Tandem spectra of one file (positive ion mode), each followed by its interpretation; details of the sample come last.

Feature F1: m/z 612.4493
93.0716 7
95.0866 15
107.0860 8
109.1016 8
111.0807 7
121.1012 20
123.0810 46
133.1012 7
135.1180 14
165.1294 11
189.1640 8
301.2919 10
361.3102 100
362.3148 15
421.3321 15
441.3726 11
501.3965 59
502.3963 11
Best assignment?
By mass alone: 109.1016 C8H13+, 107.0860 C8H11+, 95.0866 C7H11+. Elutes at 852 s.

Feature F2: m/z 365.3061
81.0340 8 C5H5O+
81.0700 2
93.0710 2
95.0492 2
95.0859 21 C7H11+
96.0890 1
97.1032 1
105.0700 1
123.0809 100 C8H11O+
124.0842 5
137.1324 1
141.0922 11 C8H13O2+
151.1103 2
365.3091 1 C23H41O3+ (precursor)
Annotation?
Tentative composition C23H41O3+. The call may need more than this one scan. Estimated probability 0.57. Elutes at 844 s.

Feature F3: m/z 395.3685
81.0700 5 C6H9+
95.0857 7 C7H11+
123.0805 28
124.0837 5
131.0853 4 C10H11+
133.1017 10
145.1022 17 C11H13+
147.1172 9
157.1020 4 C12H13+
159.1173 19
173.1328 8 C13H17+
199.1485 4 C15H19+
213.1638 4 C16H21+
241.1958 5 C18H25+
255.2098 6
275.2738 4 C20H35+
377.3043 4
395.3683 100 C29H47+ (precursor)
Annotation?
Tentative composition C29H47+. Likely class: Steroids and steroid derivatives. Estimated probability 0.88. Elutes at 848 s.
Possible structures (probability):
  Ikshusterol, CCC(CCC(C)C1CCC2C3C(O)C=C4CC(O)CCC4(C)C3CCC12C)C(C)C as [M+H-2H2O]+: 0.19
  Stigmast-4-ene-3,6-diol, CCC(CCC(C)C1CCC2C3CC(O)C4=CC(O)CCC4(C)C3CCC12C)C(C)C as [M+H-2H2O]+: 0.04
  CCC(CCC(C)C1CCC2C3C=CC4=CC=CCC4(C)C3CCC12C)C(C)C as [M+H]+: 0.04
  other: 0.73

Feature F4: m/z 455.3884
109.1019 4 C8H13+
149.1330 3
163.1510 3
189.1632 6
201.1642 3 C15H21+
229.1960 4 C17H25+
231.2113 6 C17H27+
233.1904 5 C16H25O+
235.1691 34 C15H23O2+
236.1731 3
259.2052 5 C18H27O+
297.2600 3 C22H33+
421.3466 9 C30H45O+ (CH6O lost)
437.3420 5
437.3697 4
438.3484 4
439.3580 16 C30H47O2+ (CH4 lost)
455.3905 100 C31H51O2+ (precursor)
Best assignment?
Tentative composition C31H51O2+. Estimated probability 0.81. Elutes at 845 s.
Possible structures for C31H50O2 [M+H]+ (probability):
  molfarnate, CC(C)=CCCC(C)=CCCC(C)=CCOC(=O)CC=C(C)CCC=C(C)CCC=C(C)C: 0.37
  C=C(C)C1CCC2(C(C)=O)CCC3(C)C(CCC4C5(C)CCC(O)C(C)(C)C5CCC43C)C12: 0.14
  CC(=O)C12CCC(C)C(C)C1C1=CCC3C4(C)CCC(O)C(C)(C)C4CCC3(C)C1(C)CC2: 0.05
  other: 0.44

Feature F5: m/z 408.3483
71.0874 1
107.0494 17 C7H7O+
113.1329 5 C8H17+
149.0601 38 C9H9O2+
150.0664 3
167.0711 100 C9H11O3+
168.0741 7
185.0832 2
219.1738 1
223.1328 10 C13H19O3+
224.1373 1
279.1951 5 C17H27O3+
335.2587 21 C21H35O3+ (C4H11N lost)
336.2628 4
391.3234 2
Annotation?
[M+NH4]+ of C25H42O3; probably Octyl-3,5-di-tert-butyl-4-hydroxyhydrocinnamate, CCCCCCCCOC(=O)CCc1cc(C(C)(C)C)c(O)c(C(C)(C)C)c1 or a near isomer. Estimated probability 0.80. Elutes at 845 s.
Possible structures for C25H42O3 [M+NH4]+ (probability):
  Octyl-3,5-di-tert-butyl-4-hydroxyhydrocinnamate, CCCCCCCCOC(=O)CCc1cc(C(C)(C)C)c(O)c(C(C)(C)C)c1: 0.21
  2-ethylhexyl 3-(3,5-ditert-butyl-4-hydroxyphenyl)propanoate, CCCCC(CC)COC(=O)CCc1cc(C(C)(C)C)c(O)c(C(C)(C)C)c1: 0.09
  CC(C)CCCCCOC(=O)CCc1cc(C(C)(C)C)c(O)c(C(C)(C)C)c1: 0.03
  other: 0.67

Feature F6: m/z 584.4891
95.0859 11 C7H11+
98.0600 11 C5H8NO+
131.0851 12 C10H11+
150.0922 15 C9H12NO+
231.2104 26 C17H27+
243.2100 34
260.2384 78 C18H30N+
261.2223 53 C18H29O+
272.2572 26
276.2313 14
278.2490 34 C18H32NO+
294.2417 18
352.2856 10 C21H38NO3+
514.4614 45
515.4661 11
532.4736 100
533.4771 21
566.4766 51 C34H64NO5+ (H2O lost)
Best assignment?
C34H66NO6+; most likely C34H65NO6 as [M+H]+. No structure assigned. Estimated probability 0.90. Elutes at 842 s.

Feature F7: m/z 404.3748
81.0709 3
83.0865 4
85.1011 3
95.0853 9 C7H11+
97.1013 6 C7H13+
109.1015 7 C8H13+
111.1171 5 C8H15+
123.1170 6
125.1326 4 C9H17+
137.1327 4 C10H17+
277.2894 6 C20H37+
295.3004 66 C20H39O+
296.3031 10
313.3097 8 C20H41O2+ (C3H9NO2 lost)
369.3378 100 C23H45O3+ (H2O + NH3 lost)
370.3401 19
387.3476 31 C23H47O4+ (NH3 lost)
388.3512 5
Identity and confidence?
A weak lead: MG 20:0, C23H46O4, [M+NH4]+. Estimated probability 0.50. Elutes at 846 s.

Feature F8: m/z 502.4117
95.0865 2
109.1011 7 C8H13+
155.1058 6
173.1175 5 C9H17O3+
215.1340 2
229.1440 73 C12H21O4+
230.1469 5
313.2744 57 C19H37O3+
314.2759 8
340.3292 3
363.3266 3
364.3296 7
365.3304 2
425.3500 2
467.3752 100 C28H51O5+ (H2O + NH3 lost)
467.4324 3
468.3774 17
502.4096 5 C28H56NO6+ (precursor)
Identity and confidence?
Tentative composition C28H56NO6+. Elutes at 843 s.

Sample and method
Source given for the study: eudicotyledons
MS platform: Maxis II q-TOF
Preparation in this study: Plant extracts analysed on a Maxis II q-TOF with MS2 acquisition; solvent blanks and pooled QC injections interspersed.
Dataset: Various plant parts
Tags: Euphorbia, LC-MS
